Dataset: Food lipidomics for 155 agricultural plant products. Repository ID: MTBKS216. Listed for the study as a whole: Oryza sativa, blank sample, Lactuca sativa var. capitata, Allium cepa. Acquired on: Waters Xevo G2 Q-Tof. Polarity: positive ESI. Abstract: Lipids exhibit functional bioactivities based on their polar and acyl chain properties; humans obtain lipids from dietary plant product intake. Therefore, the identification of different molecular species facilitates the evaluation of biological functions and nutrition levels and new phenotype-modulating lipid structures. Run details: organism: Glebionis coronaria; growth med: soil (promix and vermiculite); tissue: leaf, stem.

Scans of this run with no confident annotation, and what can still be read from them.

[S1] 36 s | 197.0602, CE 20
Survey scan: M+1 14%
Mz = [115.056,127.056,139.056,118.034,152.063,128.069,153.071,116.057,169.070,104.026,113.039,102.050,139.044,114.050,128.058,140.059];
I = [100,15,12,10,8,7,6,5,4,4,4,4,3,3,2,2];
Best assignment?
Tentative formulas, best first: C13H9O2+ (score 0.96, explains 56%). If C13H9O2+: main product ions: 153.071 C12H9+, 139.056 C11H7+, 127.056 C10H7+, 115.056 C9H7+, 113.039 C9H5+.

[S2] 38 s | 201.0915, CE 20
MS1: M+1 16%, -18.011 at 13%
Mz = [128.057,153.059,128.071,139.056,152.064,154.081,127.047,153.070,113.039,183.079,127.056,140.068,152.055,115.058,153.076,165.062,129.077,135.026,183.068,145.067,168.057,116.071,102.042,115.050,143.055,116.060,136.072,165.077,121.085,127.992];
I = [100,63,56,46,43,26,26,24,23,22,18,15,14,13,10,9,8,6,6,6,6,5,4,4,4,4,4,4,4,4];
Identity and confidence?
Ion formula probably C13H13O2+. This scan alone may not settle the call. Much of the strong signal is not assigned to this ion.

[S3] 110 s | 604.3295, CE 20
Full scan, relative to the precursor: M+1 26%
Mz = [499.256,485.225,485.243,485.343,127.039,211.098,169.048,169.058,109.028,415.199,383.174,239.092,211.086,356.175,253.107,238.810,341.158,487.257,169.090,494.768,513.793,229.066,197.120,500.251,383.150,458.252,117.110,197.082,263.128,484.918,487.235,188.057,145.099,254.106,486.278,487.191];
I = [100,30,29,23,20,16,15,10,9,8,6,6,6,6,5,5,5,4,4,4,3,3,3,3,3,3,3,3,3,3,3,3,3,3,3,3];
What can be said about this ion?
Tentative formulas, best first: C29H50NO12+ (score 0.15, explains 91%).

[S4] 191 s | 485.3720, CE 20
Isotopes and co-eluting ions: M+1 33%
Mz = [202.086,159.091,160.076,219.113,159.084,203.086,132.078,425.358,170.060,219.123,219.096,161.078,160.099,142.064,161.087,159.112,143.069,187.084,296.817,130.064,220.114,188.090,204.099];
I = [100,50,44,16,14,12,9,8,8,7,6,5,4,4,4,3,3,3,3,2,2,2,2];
annotation = ["C12H12NO2+","C10H11N2+","C10H10NO+","C12H15N2O2+","","C16H11+","","","C11H8NO+","","","","","","","","","","","","","",""]
Annotation?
Tentatively CCCCCCCCCCCCCCCCCC(=O)NC(Cc1c[nH]c2ccccc12)C(=O)OC or a related isomer (C30H48N2O3, [M+H]+). Likely class: Carboxylic acids and derivatives. (p = 0.62).
Possible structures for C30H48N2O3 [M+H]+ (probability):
  CCCCCCCCCCCCCCCCCC(=O)NC(Cc1c[nH]c2ccccc12)C(=O)OC: 0.62
  none of these: 0.38

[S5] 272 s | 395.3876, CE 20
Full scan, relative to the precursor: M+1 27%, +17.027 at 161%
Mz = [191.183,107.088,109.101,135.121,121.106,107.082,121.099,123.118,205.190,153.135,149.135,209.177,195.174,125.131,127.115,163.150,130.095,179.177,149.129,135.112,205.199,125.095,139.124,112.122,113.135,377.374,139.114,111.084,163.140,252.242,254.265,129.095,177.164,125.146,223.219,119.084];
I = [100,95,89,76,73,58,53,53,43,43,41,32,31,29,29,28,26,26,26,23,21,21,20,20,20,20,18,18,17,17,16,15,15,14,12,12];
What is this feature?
Ion formula probably C26H51O2+. This scan alone may not settle the call. Much of the strong signal is not assigned to this ion.

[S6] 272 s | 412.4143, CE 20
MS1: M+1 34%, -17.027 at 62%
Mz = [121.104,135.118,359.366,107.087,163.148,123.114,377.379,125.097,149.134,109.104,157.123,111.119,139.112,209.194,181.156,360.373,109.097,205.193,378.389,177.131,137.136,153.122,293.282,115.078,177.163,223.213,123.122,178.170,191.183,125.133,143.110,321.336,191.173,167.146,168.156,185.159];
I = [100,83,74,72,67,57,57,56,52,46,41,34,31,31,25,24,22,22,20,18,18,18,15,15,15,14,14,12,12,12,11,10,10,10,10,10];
annotation = ["","C10H15+","C26H47+","C8H11+","C12H19+","","C26H49O+","C8H13O+","","","C9H17O2+","","C9H15O+","","","","","C15H25+","","","","","","","C13H21+","","","","","C9H17+","","","","","",""]
What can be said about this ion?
Ion formula probably C26H54NO2+. This ion alone may not settle the call. (p = 0.88)

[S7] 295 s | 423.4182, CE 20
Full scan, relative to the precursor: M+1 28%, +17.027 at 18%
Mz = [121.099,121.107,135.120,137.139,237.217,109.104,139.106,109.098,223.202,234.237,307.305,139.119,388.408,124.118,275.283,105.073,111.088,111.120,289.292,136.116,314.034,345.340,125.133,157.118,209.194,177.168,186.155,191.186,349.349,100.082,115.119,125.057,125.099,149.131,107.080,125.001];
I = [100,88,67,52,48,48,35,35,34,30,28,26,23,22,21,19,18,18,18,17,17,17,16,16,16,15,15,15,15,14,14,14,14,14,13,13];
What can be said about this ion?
Low-mass fragments fit 125.133 C9H17+, 107.080 C3H11N2O2+.

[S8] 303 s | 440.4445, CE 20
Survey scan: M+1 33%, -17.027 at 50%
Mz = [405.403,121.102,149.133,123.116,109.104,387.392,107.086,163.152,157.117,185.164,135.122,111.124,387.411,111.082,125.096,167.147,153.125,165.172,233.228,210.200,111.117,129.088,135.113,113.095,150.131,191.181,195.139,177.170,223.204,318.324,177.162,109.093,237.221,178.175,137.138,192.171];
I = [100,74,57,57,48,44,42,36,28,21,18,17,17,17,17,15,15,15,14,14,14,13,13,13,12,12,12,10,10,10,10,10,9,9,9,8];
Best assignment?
Low-mass fragments fit 149.133 C11H17+, 121.102 C9H13+, 111.117 C8H15+, 111.082 C7H11O+, 107.086 C8H11+.
